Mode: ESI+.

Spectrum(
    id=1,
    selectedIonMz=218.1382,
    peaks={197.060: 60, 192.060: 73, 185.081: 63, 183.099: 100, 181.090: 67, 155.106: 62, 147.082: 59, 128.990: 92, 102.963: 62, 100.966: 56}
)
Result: Ion formula probably C10H20NO4+. Some main peaks are unassigned, so the spectrum may be mixed. Retention 2.1 min.

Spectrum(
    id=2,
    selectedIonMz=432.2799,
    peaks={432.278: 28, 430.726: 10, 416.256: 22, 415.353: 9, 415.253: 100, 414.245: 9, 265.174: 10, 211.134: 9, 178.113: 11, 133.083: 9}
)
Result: [M+NH4]+ of C18H38O10, probably Nonaethylene glycol, OCCOCCOCCOCCOCCOCCOCCOCCOCCO. Class: Organooxygen compounds. A better scan would help confirm this. Retention 2.6 min.
Chance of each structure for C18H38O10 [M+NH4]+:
  Nonaethylene glycol, OCCOCCOCCOCCOCCOCCOCCOCCOCCO, p=0.76
  not listed, p=0.24
Fragment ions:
  211.134 C12H19O3+
  415.253 C18H39O10+ (NH3 lost)
  432.278 precursor

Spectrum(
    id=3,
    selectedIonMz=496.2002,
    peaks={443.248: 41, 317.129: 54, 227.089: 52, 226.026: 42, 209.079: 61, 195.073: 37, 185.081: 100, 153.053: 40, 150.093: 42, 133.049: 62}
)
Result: Ion formula probably C20H34NO13+. A better scan would help confirm this. Retention 2.1 min.

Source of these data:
Organism: Homo sapiens
Instrument: maXis
Preparation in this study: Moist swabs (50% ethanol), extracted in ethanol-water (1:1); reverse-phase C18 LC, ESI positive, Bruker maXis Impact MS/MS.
Sample metadata: method: electrospray ionization (positive), C18 reverse phase, maXis Impact; material: skin swab; clinical group: healthy; extract: ethanol-water (1:1)
Dataset: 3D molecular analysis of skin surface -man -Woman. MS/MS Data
